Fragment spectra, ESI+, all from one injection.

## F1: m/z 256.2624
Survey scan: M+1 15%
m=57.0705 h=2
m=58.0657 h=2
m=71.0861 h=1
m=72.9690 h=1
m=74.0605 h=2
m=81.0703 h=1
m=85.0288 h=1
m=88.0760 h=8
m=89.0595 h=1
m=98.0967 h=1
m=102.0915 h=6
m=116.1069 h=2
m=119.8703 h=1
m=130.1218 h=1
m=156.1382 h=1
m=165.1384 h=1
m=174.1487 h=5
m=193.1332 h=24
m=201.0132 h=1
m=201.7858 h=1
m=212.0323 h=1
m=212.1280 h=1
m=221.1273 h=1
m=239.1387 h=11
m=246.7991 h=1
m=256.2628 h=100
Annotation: Likely Palmitamide, CCCCCCCCCCCCCCCC(N)=O or a close isomer (C16H33NO, [M+H]+). RT 3.4 min. Collision energy 35.

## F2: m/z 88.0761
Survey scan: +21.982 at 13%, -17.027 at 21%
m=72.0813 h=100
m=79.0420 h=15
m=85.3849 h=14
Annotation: Ion formula C4H10NO+; adduct and structure open. This scan alone may not settle the call. RT 3.5 min. Collision energy 35.

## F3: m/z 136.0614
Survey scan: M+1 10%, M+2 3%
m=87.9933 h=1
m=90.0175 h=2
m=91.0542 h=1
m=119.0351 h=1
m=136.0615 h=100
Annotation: Ion formula C5H6N5+; adduct and structure open. RT 3.5 min. Collision energy 35.

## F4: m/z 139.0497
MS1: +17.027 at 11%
m=56.9655 h=10
m=64.9497 h=6
m=102.1187 h=5
m=111.0559 h=7 (C5H7N2O+ (loss of CO))
m=112.0395 h=10 (C5H6NO2+ (loss of HCN))
m=121.0393 h=26 (C6H5N2O+ (loss of H2O))
m=122.0241 h=5 (C6H4NO2+ (loss of NH3))
m=139.0500 h=100 (C6H7N2O2+ (precursor))
Annotation: Likely formula C6H6N2O2 ([M+H]+, ion C6H7N2O2+). Estimated probability 0.82. RT 3.5 min. Collision energy 35.
Structure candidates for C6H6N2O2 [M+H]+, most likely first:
2-aminonicotinic acid, Nc1ncccc1C(=O)O, p=0.25
5H-1,3-diazepine-6-carboxylic acid, O=C(O)C1=CN=CN=CC1, p=0.05
other, p=0.70

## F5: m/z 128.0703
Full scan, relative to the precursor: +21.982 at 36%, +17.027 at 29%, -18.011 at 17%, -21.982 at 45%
m=83.1109 h=24
m=84.0450 h=100 (C4H6NO+ (loss of C2H4O))
m=84.0813 h=41 (C5H10N+ (loss of CO2))
m=85.0653 h=31 (C5H9O+ (loss of HNCO))
m=86.0607 h=28 (C4H8NO+ (loss of C2H2O))
m=88.0762 h=33
m=101.0601 h=62 (C5H9O2+ (loss of HCN))
m=112.0760 h=56
Annotation: Best ion formula, uncertain: C6H10NO2+. Estimated probability 0.73. RT 3.5 min. Collision energy 35.

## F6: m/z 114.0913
m=70.0656 h=100 (C4H8N+ (loss of C2H4O))
m=72.0447 h=15 (C3H6NO+ (loss of C3H6))
m=77.4404 h=16
m=79.6273 h=15
m=88.0762 h=34 (C4H10NO+ (loss of C2H2))
m=91.2867 h=16
Annotation: Likely formula C6H11NO ([M+H]+, ion C6H12NO+). Estimated probability 0.78. The spectrum may be mixed. RT 3.6 min. Collision energy 35.
Structure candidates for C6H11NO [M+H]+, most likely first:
2,4,5-trimethyl-2,5-dihydro-1,3-oxazole, CC1=NC(C)OC1C, p=0.26
other, p=0.74

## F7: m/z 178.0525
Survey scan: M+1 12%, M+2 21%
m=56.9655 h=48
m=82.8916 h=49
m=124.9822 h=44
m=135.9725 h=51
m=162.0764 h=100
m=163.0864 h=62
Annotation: Ion formula C6H12NO3S+; adduct and structure open. This scan alone may not settle the call. Much of the strong signal is not assigned to this ion. RT 3.6 min. Collision energy 35.

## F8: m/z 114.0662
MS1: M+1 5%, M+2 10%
m=60.0450 h=1 (C2H6NO+ (loss of C2H2N2))
m=68.0499 h=1
m=69.0706 h=1
m=72.0449 h=13 (C3H6NO+ (loss of CH2N2))
m=79.0548 h=1
m=86.0605 h=2
m=86.0716 h=9 (C3H8N3+ (loss of CO))
m=87.9899 h=1
m=95.9391 h=1
m=96.0810 h=1
m=104.0820 h=3
m=114.0662 h=100 (C4H8N3O+ (precursor))
Annotation: [M+H]+ of C4H7N3O; a weak lead is Creatinine, CN1CC(=O)NC1=N or something close to it. Estimated probability 0.51. RT 3.6 min. Collision energy 35.
Structure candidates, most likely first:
Creatinine, CN1CC(=O)NC1=N as [M+H]+, p=0.26
Creatine, CN(CC(=O)O)C(=N)N as [M+H-H2O]+, p=0.07
other, p=0.67

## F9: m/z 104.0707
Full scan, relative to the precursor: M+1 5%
m=57.0342 h=20 (C3H5O+ (loss of CH5NO))
m=58.0658 h=9 (C3H8N+ (loss of CH2O2))
m=58.9048 h=3
m=64.9003 h=3
m=75.0446 h=6 (C3H7O2+ (loss of CH3N))
m=86.0604 h=100 (C4H8NO+ (loss of H2O))
m=104.0707 h=94 (C4H10NO2+ (precursor))
Annotation: [M+H]+ of C4H9NO2; a weak lead is 3-aminoisobutanoic acid, CC(CN)C(=O)O or something close to it. Estimated probability 0.70. RT 3.7 min. Collision energy 35.
Structure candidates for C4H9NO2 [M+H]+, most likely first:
3-aminoisobutanoic acid, CC(CN)C(=O)O, p=0.40
other, p=0.60

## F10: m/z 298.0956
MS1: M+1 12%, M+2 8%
m=61.0113 h=3
m=97.0286 h=3
m=136.0614 h=86 (C5H6N5+)
m=145.0317 h=4
m=152.0562 h=100 (C5H6N5O+)
m=153.0403 h=3
m=166.0718 h=8 (C6H8N5O+)
m=257.2639 h=2
Annotation: Tentatively 5'-methylthioadenosine, CSCC1OC(n2cnc3c(N)ncnc32)C(O)C1O (C11H15N5O3S, [M+H]+). This scan alone may not settle the call. Estimated probability 0.63. RT 3.7 min. Collision energy 35.
Structure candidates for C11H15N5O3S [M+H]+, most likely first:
5'-methylthioadenosine, CSCC1OC(n2cnc3c(N)ncnc32)C(O)C1O, p=0.63
other, p=0.37

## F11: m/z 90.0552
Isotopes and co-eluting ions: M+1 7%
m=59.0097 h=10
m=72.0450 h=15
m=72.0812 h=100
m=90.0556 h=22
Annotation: Ion formula C3H8NO2+; adduct and structure open. This scan alone may not settle the call. RT 3.8 min. Collision energy 35.

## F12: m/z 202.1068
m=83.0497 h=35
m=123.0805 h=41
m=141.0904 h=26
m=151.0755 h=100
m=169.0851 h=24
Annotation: Ion formula C9H16NO4+; adduct and structure open. This scan alone may not settle the call. The spectrum may be mixed. RT 3.8 min. Collision energy 35.

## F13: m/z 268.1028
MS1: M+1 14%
m=136.0615 h=100 (C5H6N5+)
m=268.1032 h=3 (C10H14N5O4+ (precursor))
Annotation: Likely formula C10H13N5O4 ([M+H]+, ion C10H14N5O4+). Estimated probability 0.72. RT 3.9 min. Collision energy 35.
Structure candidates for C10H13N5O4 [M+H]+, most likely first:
Adenosine, Nc1ncnc2c1ncn2C1OC(CO)C(O)C1O, p=0.27
2-(hydroxymethyl)-5-(2-imino-1H-purin-9-yl)oxolane-3,4-diol, N=c1nc2c(c[nH]1)ncn2C1OC(CO)C(O)C1O, p=0.05
2-(6-aminopurin-9-yl)-5-methoxyoxolane-3,4-diol, COC1OC(n2cnc3c(N)ncnc32)C(O)C1O, p=0.04
Nc1nncc2c1ncn2C1OC(CO)C(O)C1O, p=0.03
other, p=0.61

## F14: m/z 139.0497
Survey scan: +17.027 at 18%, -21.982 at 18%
m=56.9654 h=23
m=78.0343 h=6 (C5H4N+ (loss of CH3NO2))
m=112.0396 h=19 (C5H6NO2+ (loss of HCN))
m=121.0396 h=14 (C6H5N2O+ (loss of H2O))
m=139.0500 h=100 (C6H7N2O2+ (precursor))
Annotation: Likely formula C6H6N2O2 ([M+H]+, ion C6H7N2O2+). Estimated probability 0.82. RT 3.9 min. Collision energy 35.
Structure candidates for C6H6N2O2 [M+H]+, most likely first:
2-aminonicotinic acid, Nc1ncccc1C(=O)O, p=0.13
6-oxo-1H-pyridine-3-carboxamide, NC(=O)c1ccc(=O)[nH]c1, p=0.05
5H-1,3-diazepine-6-carboxylic acid, O=C(O)C1=CN=CN=CC1, p=0.05
6-aminonicotinic acid, Nc1ccc(C(=O)O)cn1, p=0.03
other, p=0.74

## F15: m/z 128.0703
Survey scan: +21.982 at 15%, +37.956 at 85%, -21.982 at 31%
m=54.9234 h=32
m=63.9291 h=27
m=67.0546 h=30 (C5H7+ (loss of CH3NO2))
m=84.0449 h=100 (C4H6NO+ (loss of C2H4O))
m=84.0813 h=32 (C5H10N+ (loss of CO2))
m=88.0762 h=43
m=101.0601 h=33 (C5H9O2+ (loss of HCN))
m=112.0754 h=47
m=113.0588 h=33
m=119.0377 h=31
Annotation: Best ion formula, uncertain: C6H10NO2+. Estimated probability 0.73. RT 3.9 min. Collision energy 35.

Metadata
Source: Mus musculus
Instrument: Thermo Q Exactive Orbitrap
This injection: material: fetal brain; genotype: wild type dam; health: normal pregnancy (euglycemic); time: embryonic day 10; treatment: 13C-glucose infusion of dam for 3 hours; chromatography: HILIC; SeQuant ZIC-HILIC (150 x 2.1mm,5um)
Title: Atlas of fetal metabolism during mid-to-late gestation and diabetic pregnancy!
